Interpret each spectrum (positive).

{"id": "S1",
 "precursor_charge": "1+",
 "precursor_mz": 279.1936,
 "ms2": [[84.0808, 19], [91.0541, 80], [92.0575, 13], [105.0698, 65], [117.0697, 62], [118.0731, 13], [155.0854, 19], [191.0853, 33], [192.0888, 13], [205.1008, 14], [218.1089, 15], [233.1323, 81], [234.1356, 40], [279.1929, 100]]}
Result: Low-mass fragments fit 117.0697 C9H9+, 105.0698 C8H9+, 91.0541 C7H7+, 84.0808 C5H10N+. Often a marker: 91.0541 (benzyl or tropylium), 84.0808 (lysine or pipecolate immonium); isomers are possible. Eluted at 224 s.

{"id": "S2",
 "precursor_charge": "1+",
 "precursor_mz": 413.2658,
 "ms2": [[81.0701, 28, "C6H9+"], [83.0500, 18, "C5H7O+"], [83.0856, 27, "C6H11+"], [95.0856, 42, "C7H11+"], [97.1021, 19, "C7H13+"], [107.0492, 79, "C7H7O+"], [107.0863, 11, "C8H11+"], [109.1012, 31, "C8H13+"], [119.0854, 100, "C9H11+"], [121.1022, 8], [123.1177, 10, "C9H15+"], [153.0558, 7], [301.1414, 27, "C16H22NaO4+"], [413.2654, 87, "C24H38NaO4+ (precursor)"]]}
Result: Best ion formula, uncertain: C24H38NaO4+. Estimated probability 0.65. Eluted at 360 s.

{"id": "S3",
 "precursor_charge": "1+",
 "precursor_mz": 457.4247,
 "ms2": [[81.0699, 65, "C6H9+"], [83.0857, 75, "C6H11+"], [95.0855, 67, "C7H11+"], [97.1012, 100, "C7H13+"], [107.0855, 46, "C8H11+"], [109.1010, 56, "C8H13+"], [111.1168, 49, "C8H15+"], [121.1026, 56], [123.1169, 39, "C9H15+"], [135.1166, 52, "C10H15+"], [163.1480, 96, "C12H19+"], [181.1585, 69, "C12H21O+"], [219.2108, 38, "C16H27+"], [237.2214, 52, "C16H29O+"]]}
Result: Likely formula C28H56O4 ([M+H]+, ion C28H57O4+). Estimated probability 0.73. Eluted at 362 s.

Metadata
Organism or sample type: Zea mays with Bacillus subtilis
Instrument: Q-Exactive
Preparation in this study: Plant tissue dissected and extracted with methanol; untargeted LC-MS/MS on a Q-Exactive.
This injection: material: corn plant tissue; treatment: Bacillus subtilis inoculation; extract: methanol
Project: Corn-Bacillus Interaction V
